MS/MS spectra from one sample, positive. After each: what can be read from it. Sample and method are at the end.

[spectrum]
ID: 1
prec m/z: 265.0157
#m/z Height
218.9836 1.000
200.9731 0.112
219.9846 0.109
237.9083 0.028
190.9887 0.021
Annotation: Reads as inorganic or metal-containing ion. CE 25.

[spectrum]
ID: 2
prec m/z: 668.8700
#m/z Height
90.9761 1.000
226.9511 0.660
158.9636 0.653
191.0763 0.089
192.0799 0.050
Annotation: Reads as inorganic or metal-containing ion. A better scan would help confirm this. CE 50.

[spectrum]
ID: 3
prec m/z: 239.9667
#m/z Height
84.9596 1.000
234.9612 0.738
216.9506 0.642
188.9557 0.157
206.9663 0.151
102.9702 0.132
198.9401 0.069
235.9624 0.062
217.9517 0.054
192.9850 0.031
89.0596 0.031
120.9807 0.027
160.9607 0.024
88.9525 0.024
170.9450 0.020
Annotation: Reads as inorganic or metal-containing ion. CE 25.

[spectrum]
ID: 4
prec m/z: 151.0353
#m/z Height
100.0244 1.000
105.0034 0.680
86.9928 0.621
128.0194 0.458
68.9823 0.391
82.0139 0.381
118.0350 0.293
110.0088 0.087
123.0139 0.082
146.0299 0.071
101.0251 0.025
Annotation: Reads as magnesium adduct ion (MgC5H7N2O2+). CE 30.

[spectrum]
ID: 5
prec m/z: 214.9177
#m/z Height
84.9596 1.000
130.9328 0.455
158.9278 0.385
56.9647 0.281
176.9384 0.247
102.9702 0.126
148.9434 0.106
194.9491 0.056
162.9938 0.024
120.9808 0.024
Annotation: Reads as inorganic or metal-containing ion. CE 50.

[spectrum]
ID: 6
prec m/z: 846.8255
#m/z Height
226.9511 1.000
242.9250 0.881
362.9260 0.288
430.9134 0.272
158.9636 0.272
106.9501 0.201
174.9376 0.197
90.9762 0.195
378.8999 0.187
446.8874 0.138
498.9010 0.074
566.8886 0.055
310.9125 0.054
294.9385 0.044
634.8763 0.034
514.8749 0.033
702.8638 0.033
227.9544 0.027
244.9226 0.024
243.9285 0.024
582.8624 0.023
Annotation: Reads as salt cluster ion (C11H16O23Na11K2+). CE 20.

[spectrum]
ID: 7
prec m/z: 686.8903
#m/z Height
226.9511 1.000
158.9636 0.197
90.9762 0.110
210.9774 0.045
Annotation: Reads as inorganic or metal-containing ion. CE 30.

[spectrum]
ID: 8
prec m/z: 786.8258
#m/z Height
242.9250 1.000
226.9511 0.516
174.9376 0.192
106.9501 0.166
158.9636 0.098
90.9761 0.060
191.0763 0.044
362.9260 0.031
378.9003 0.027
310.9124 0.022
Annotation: Reads as salt cluster ion (C11H7O18F6Na9K+). CE 30.

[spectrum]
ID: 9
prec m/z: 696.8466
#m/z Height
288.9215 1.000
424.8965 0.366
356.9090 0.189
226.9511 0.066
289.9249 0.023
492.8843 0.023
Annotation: Reads as inorganic or metal-containing ion. A better scan would help confirm this. CE 20.

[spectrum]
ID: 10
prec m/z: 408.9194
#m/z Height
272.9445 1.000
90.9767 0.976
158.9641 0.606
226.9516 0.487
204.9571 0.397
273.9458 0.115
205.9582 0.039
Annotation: Reads as inorganic or metal-containing ion. CE 20.

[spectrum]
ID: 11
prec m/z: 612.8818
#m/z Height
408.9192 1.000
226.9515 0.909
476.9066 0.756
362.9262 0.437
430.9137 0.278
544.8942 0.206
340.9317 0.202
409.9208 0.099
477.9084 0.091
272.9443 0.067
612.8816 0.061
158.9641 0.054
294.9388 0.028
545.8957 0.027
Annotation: Reads as inorganic or metal-containing ion. CE 10.

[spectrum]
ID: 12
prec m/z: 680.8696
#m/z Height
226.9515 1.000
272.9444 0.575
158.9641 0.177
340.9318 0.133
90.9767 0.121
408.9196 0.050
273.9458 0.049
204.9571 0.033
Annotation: Reads as inorganic or metal-containing ion. CE 25.

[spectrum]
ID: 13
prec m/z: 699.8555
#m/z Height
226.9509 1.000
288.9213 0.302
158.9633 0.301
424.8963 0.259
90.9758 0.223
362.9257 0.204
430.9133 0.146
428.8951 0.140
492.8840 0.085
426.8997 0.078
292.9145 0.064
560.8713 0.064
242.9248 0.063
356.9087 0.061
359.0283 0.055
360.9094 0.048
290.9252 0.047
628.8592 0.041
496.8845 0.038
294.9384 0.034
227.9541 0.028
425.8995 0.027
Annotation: Reads as inorganic or metal-containing ion. CE 20.

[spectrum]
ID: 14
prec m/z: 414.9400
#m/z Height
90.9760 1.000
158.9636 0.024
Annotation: Reads as inorganic or metal-containing ion. A better scan would help confirm this. CE 50.

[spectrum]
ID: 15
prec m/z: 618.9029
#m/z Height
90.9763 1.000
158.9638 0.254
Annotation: Reads as inorganic or metal-containing ion. A better scan would help confirm this. CE 50.

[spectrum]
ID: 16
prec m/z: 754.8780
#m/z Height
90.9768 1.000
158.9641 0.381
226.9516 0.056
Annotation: Reads as salt cluster ion (C13H17O20Na8K2+). A better scan would help confirm this. CE 50.

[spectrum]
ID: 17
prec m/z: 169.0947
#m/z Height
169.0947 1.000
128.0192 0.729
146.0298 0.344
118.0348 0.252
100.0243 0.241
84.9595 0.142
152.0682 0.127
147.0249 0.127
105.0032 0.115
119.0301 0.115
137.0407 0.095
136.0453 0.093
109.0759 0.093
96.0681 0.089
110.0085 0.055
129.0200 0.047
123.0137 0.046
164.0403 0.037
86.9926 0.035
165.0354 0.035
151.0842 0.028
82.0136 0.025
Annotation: Reads as magnesium adduct ion (MgC7H15NO2+). CE 25.

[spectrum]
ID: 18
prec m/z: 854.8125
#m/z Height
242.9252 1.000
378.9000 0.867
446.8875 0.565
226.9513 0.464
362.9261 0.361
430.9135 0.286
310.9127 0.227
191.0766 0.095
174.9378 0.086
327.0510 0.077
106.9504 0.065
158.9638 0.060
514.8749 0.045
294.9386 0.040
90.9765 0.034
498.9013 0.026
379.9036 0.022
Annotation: Reads as salt cluster ion (C12H8O20F6Na10K+). CE 20.

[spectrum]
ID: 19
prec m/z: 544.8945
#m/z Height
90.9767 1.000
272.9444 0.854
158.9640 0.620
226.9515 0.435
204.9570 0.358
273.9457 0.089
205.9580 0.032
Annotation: Reads as inorganic or metal-containing ion. CE 30.

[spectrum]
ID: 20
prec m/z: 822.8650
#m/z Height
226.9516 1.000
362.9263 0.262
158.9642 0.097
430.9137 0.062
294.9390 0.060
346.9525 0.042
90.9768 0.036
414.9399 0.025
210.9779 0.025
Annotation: Reads as salt cluster ion (C12H24O22S2Na7K2+). CE 25.

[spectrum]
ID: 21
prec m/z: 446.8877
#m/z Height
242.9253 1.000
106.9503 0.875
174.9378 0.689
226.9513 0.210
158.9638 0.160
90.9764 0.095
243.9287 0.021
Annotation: Reads as inorganic or metal-containing ion. CE 25.

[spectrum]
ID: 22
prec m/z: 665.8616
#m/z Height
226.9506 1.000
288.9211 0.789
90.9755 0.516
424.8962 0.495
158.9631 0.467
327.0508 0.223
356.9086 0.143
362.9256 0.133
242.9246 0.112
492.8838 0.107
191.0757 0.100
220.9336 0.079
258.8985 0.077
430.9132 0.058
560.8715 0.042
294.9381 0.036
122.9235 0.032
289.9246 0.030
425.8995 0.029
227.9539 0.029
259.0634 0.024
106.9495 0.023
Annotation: Reads as inorganic or metal-containing ion. CE 30.

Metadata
Organism listed for the study: Homo sapiens
Study: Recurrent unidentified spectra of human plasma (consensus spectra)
